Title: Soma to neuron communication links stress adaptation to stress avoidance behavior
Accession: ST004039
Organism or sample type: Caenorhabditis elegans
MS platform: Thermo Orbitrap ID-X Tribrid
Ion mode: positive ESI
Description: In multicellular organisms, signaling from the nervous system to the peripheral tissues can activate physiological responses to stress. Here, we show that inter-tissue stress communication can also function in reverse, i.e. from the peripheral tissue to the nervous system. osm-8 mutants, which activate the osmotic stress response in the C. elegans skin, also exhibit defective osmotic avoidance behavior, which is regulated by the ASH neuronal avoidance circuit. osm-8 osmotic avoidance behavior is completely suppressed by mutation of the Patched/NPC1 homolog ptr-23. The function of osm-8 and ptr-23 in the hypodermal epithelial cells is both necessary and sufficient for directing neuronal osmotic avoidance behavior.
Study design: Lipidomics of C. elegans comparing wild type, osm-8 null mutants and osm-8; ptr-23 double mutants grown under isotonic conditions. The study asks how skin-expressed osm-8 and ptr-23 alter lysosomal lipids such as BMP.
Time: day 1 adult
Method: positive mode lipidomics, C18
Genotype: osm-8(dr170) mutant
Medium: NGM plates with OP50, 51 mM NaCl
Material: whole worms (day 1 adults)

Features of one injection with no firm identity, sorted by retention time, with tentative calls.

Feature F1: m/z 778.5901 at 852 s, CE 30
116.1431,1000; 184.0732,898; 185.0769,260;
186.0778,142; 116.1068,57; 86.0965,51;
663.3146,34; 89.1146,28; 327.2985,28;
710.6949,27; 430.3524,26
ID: By mass alone: 116.1431 C7H18N+, 116.1068 C6H14NO+, 86.0965 C5H12N+. No formula scored well. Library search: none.

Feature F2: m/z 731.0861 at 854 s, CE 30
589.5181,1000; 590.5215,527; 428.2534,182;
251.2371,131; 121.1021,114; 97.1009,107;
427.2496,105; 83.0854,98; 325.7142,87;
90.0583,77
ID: By mass alone: 97.1009 C7H13+, 83.0854 C6H11+. No formula scored well. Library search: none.

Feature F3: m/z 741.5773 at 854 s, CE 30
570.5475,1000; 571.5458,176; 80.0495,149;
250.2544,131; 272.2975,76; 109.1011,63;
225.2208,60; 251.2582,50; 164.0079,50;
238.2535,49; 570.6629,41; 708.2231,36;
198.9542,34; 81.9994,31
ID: By mass alone: 109.1011 C8H13+, 80.0495 C5H6N+. No formula scored well. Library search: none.

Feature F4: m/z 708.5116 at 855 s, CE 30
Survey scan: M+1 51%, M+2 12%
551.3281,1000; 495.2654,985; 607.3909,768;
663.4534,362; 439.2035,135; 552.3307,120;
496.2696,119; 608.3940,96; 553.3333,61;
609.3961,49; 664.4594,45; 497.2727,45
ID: Neutral losses: C2H7N to 663.4534. Formula candidates: C44H71NO4P+ 0.35. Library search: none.

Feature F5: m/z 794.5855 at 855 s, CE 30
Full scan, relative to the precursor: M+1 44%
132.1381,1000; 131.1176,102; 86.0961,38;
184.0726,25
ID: By mass alone: 132.1381 C7H18NO+, 131.1176 C6H15N2O+. No formula scored well. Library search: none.

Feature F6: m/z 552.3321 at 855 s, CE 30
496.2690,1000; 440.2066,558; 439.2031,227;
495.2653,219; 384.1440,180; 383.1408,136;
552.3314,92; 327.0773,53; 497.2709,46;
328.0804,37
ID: Neutral losses: C4H8 to 496.2690. Formula candidates: C33H46NO6+ 0.62. Under C33H46NO6+: main product ions: 496.2690 C29H38NO6+, 440.2066 C25H30NO6+, 384.1440 C21H22NO6+. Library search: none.

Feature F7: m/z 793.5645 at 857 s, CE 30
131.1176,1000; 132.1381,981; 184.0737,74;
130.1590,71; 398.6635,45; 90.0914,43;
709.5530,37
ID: By mass alone: 132.1381 C7H18NO+, 131.1176 C6H15N2O+, 130.1590 C8H20N+. No formula scored well. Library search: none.

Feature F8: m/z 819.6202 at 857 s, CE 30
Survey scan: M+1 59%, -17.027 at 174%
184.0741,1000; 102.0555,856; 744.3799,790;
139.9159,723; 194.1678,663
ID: Best ion formula, uncertain: C44H88N2O9P+. This ion alone may not settle the call.
